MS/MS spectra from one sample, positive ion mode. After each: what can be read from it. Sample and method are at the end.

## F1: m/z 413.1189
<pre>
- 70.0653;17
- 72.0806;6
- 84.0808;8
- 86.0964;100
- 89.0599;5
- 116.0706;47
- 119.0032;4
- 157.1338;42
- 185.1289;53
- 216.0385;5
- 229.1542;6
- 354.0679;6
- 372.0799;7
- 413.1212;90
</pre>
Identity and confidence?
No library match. Formula candidates: C17H21N2O10+, score 0.19; C18H17N6O6+, score 0.18. Fragments with one fitting formula: 157.1338 C8H17N2O+, 116.0706 C5H10NO2+, 86.0964 C5H12N+, 84.0808 C5H10N+, 72.0806 C4H10N+, 70.0653 C4H8N+. Retention 3.5 min.

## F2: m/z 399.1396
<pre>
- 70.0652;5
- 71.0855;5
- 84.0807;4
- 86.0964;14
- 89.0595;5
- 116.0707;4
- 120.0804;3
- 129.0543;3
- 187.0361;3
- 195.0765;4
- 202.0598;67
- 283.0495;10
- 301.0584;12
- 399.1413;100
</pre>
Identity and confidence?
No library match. Formula: undetermined. Fragments with one fitting formula: 116.0707 C5H10NO2+, 89.0595 C4H9O2+, 86.0964 C5H12N+, 84.0807 C5H10N+, 71.0855 C5H11+, 70.0652 C4H8N+. Retention 3.6 min.

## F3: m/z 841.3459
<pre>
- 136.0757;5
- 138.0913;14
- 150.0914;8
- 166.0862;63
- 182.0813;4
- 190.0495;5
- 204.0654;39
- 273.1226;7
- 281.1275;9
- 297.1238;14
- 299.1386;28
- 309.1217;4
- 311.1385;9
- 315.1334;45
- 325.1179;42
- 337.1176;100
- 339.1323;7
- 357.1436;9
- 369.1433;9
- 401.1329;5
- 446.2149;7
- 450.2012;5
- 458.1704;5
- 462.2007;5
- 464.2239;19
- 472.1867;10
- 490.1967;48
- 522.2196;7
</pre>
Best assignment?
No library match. Formula: undetermined. Fragments with one fitting formula: 150.0914 C9H12NO+, 138.0913 C8H12NO+. Retention 3.6 min.

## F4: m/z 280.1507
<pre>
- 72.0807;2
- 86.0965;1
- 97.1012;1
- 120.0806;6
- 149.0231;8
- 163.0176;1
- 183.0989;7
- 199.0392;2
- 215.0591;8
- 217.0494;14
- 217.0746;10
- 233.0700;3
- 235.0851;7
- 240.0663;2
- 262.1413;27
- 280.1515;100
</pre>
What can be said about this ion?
Tentative composition C13H23NNaO4+. Retention 3.6 min.

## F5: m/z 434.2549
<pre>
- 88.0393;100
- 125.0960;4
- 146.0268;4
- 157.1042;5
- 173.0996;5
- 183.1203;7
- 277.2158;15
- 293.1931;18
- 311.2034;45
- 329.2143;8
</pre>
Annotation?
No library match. Formula candidates: C21H40NO6S+, score 0.83. If C21H40NO6S+: main product ions: 329.2143 C18H33O3S+, 311.2034 C18H31O2S+, 293.1931 C18H29OS+, 277.2158 C18H29O2+, 183.1203 C11H19S+, 173.0996 C9H17OS+, 157.1042 C9H17S+, 146.0268 C5H8NO2S+, 125.0960 C8H13O+, 88.0393 C3H6NO2+. Retention 3.6 min.

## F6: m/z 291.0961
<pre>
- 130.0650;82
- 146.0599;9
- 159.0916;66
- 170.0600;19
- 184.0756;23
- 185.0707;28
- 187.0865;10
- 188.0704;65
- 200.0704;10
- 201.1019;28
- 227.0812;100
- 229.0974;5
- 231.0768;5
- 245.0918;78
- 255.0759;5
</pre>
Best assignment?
Tentatively Malonyltryptophan, O=C(O)CC(=O)NC(Cc1c[nH]c2ccccc12)C(=O)O (C14H14N2O5, [M+H]+). Confidence 0.68. Retention 3.6 min.
Assigned peaks: 255.0759 C14H11N2O3+ | 245.0918 C13H13N2O3+ | 231.0768 C12H11N2O3+ | 229.0974 C13H13N2O2+ | 227.0812 C13H11N2O2+ | 201.1019 C12H13N2O+ | 200.0704 C12H10NO2+ | 188.0704 C11H10NO2+ | 187.0865 C11H11N2O+ | 185.0707 C11H9N2O+ | 184.0756 C12H10NO+ | 170.0600 C11H8NO+ | 159.0916 C10H11N2+ | 146.0599 C9H8NO+ | 130.0650 C9H8N+
Ranked candidates for C14H14N2O5 [M+H]+: Malonyltryptophan, O=C(O)CC(=O)NC(Cc1c[nH]c2ccccc12)C(=O)O, p=0.68 | something else, p=0.32

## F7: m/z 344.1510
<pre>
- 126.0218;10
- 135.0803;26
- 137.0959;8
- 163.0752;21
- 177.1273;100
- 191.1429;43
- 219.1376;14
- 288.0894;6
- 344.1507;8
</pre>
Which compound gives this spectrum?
Tentative composition C16H26NO5S+. Confidence 0.79. Retention 3.6 min.
Assigned peaks: 344.1507 C16H26NO5S+ (precursor) | 288.0894 C12H18NO5S+ | 219.1376 C14H19O2+ | 191.1429 C13H19O+ | 177.1273 C12H17O+ | 163.0752 C10H11O2+ | 137.0959 C9H13O+ | 135.0803 C9H11O+ | 126.0218 C2H8NO3S+

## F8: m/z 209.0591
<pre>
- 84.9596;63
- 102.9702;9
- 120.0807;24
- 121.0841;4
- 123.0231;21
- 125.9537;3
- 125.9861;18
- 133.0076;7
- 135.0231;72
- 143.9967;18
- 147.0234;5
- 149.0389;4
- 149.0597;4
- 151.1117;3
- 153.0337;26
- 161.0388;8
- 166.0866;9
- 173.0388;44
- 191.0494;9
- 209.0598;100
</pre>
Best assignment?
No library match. Formula: undetermined. Precursor loses H2O to 191.0494, 2 H2O to 173.0388. Fragments with one fitting formula: 120.0807 C8H10N+. Retention 3.6 min.

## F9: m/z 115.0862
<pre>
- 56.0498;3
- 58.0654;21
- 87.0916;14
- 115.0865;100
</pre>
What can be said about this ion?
Tentatively 1,3-Dimethyl-2-imidazolidinone, CN1CCN(C)C1=O (C5H10N2O, [M+H]+). Confidence 0.68. Retention 3.6 min.
Assigned peaks: 115.0865 C5H11N2O+ (precursor) | 87.0916 C4H11N2+ | 58.0654 C3H8N+ | 56.0498 C3H6N+
Ranked candidates for C5H10N2O [M+H]+: 1,3-Dimethyl-2-imidazolidinone, CN1CCN(C)C1=O, p=0.68 | 1-methylpiperazin-2-one, CN1CCNCC1=O, p=0.07 | something else, p=0.25

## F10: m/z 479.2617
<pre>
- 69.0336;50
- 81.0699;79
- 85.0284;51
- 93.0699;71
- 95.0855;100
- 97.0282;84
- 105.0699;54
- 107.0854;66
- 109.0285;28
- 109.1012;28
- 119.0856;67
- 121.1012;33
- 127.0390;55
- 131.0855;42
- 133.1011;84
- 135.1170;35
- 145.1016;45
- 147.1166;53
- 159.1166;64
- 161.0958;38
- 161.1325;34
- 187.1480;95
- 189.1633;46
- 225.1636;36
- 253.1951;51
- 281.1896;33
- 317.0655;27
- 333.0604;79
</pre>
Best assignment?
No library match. Formula: undetermined. Fragments with one fitting formula: 161.1325 C12H17+, 159.1166 C12H15+, 147.1166 C11H15+, 145.1016 C11H13+, 135.1170 C10H15+, 133.1011 C10H13+, 131.0855 C10H11+, 127.0390 C6H7O3+, 121.1012 C9H13+, 119.0856 C9H11+, 109.1012 C8H13+, 109.0285 C6H5O2+, 107.0854 C8H11+, 105.0699 C8H9+, 97.0282 C5H5O2+, 95.0855 C7H11+, 93.0699 C7H9+, 85.0284 C4H5O2+, 81.0699 C6H9+, 69.0336 C4H5O+. Retention 3.7 min.

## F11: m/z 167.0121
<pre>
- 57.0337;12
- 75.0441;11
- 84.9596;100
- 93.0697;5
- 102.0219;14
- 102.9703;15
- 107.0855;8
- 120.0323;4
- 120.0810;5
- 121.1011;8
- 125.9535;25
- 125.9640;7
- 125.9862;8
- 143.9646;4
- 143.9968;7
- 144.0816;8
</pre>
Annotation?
Likely calcium adduct ion: CaC5H7N2O2+. Confidence 0.60. Retention 3.7 min.

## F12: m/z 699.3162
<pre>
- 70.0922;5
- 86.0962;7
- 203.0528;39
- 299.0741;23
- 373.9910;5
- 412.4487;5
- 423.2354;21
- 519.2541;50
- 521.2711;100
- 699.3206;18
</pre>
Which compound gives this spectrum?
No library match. Formula: undetermined. Precursor loses C6H12O6 to 519.2541. Fragments with one fitting formula: 86.0962 C5H12N+. Retention 3.7 min.

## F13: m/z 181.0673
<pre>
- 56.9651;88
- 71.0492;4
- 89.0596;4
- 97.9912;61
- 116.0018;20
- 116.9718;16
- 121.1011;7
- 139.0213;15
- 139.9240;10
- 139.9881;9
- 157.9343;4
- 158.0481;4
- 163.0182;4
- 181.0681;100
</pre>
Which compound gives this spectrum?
Tentative composition C10H13OS+. Another ion of the same compound would help confirm this. Some main peaks are unassigned, so the spectrum may be mixed. Retention 3.7 min.

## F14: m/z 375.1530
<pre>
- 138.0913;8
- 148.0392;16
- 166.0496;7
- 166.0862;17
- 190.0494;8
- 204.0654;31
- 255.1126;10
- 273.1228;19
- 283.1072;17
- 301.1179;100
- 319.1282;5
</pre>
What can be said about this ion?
Ion C19H23N2O6+, likely [M+H]+ of C19H22N2O6; structure open. Confidence 0.86. Retention 3.7 min.
Assigned peaks: 319.1282 C16H19N2O5+ | 301.1179 C16H17N2O4+ | 283.1072 C16H15N2O3+ | 273.1228 C15H17N2O3+ | 255.1126 C15H15N2O2+ | 204.0654 C11H10NO3+ | 190.0494 C10H8NO3+ | 166.0862 C9H12NO2+ | 166.0496 C8H8NO3+ | 148.0392 C8H6NO2+ | 138.0913 C8H12NO+

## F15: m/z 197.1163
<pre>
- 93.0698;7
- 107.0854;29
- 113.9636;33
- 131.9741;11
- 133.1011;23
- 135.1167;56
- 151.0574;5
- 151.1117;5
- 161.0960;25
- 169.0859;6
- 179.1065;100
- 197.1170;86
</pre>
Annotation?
Likely Loliolide, CC1(C)CC(O)CC2(C)OC(=O)C=C12 (C11H16O3, [M+H]+). Confidence 0.82. Retention 3.7 min.
Assigned peaks: 197.1170 C11H17O3+ (precursor) | 179.1065 C11H15O2+ | 169.0859 C9H13O3+ | 161.0960 C11H13O+ | 151.1117 C10H15O+ | 135.1167 C10H15+ | 133.1011 C10H13+ | 107.0854 C8H11+ | 93.0698 C7H9+
Ranked candidates for C11H16O3 [M+H]+: Loliolide, CC1(C)CC(O)CC2(C)OC(=O)C=C12, p=0.82 | something else, p=0.18

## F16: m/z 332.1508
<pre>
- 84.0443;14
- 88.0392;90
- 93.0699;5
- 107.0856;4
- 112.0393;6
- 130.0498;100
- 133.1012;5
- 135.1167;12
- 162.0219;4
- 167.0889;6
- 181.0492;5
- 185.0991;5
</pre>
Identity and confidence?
Ion C15H26NO5S+, likely [M+H]+ of C15H25NO5S; structure open. Confidence 0.84. Retention 3.7 min.
Assigned peaks: 185.0991 C10H17OS+ | 181.0492 C9H9O4+ | 167.0889 C10H15S+ | 162.0219 C5H8NO3S+ | 135.1167 C10H15+ | 133.1012 C10H13+ | 130.0498 C5H8NO3+ | 112.0393 C5H6NO2+ | 107.0856 C8H11+ | 93.0699 C7H9+ | 88.0392 C3H6NO2+ | 84.0443 C4H6NO+

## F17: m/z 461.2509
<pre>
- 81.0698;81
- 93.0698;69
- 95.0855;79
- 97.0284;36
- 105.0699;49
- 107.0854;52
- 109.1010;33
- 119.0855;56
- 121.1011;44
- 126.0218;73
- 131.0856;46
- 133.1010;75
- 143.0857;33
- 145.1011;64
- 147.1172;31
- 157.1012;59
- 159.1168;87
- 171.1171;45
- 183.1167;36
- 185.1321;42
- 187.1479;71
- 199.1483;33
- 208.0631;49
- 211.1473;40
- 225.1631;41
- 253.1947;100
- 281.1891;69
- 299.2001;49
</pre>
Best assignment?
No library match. Formula: undetermined. Precursor loses C6H10O5 to 299.2001, C6H12O6 to 281.1891. Fragments with one fitting formula: 171.1171 C13H15+, 159.1168 C12H15+, 157.1012 C12H13+, 147.1172 C11H15+, 145.1011 C11H13+, 143.0857 C11H11+, 133.1010 C10H13+, 131.0856 C10H11+, 121.1011 C9H13+, 119.0855 C9H11+, 109.1010 C8H13+, 107.0854 C8H11+, 105.0699 C8H9+, 97.0284 C5H5O2+, 95.0855 C7H11+, 93.0698 C7H9+, 81.0698 C6H9+. Retention 3.7 min.

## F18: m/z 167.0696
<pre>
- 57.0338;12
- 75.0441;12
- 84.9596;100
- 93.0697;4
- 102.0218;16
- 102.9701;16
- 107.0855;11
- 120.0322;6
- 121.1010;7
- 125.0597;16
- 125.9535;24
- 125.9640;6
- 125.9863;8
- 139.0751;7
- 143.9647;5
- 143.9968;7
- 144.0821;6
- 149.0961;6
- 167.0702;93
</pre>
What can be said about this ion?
Ion C9H11O3+, likely [M+H]+ of C9H10O3; structure open. Some main peaks are unassigned, so the spectrum may be mixed. Retention 3.8 min.

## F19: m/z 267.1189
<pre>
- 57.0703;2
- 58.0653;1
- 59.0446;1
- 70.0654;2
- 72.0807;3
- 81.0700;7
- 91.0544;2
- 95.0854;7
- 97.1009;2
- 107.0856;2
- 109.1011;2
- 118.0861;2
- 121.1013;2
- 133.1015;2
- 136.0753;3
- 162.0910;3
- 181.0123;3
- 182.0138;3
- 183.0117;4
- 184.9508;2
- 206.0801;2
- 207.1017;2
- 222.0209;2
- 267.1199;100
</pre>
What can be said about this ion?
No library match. Formula: undetermined. Fragments with one fitting formula: 121.1013 C9H13+, 118.0861 C5H12NO2+, 109.1011 C8H13+, 107.0856 C8H11+, 97.1009 C7H13+, 95.0854 C7H11+, 91.0544 C7H7+, 81.0700 C6H9+, 72.0807 C4H10N+, 70.0654 C4H8N+, 58.0653 C3H8N+, 57.0703 C4H9+. Retention 3.8 min.

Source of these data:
Sample origin: Ursus arctos
Mass spectrometer: Q Exactive
Study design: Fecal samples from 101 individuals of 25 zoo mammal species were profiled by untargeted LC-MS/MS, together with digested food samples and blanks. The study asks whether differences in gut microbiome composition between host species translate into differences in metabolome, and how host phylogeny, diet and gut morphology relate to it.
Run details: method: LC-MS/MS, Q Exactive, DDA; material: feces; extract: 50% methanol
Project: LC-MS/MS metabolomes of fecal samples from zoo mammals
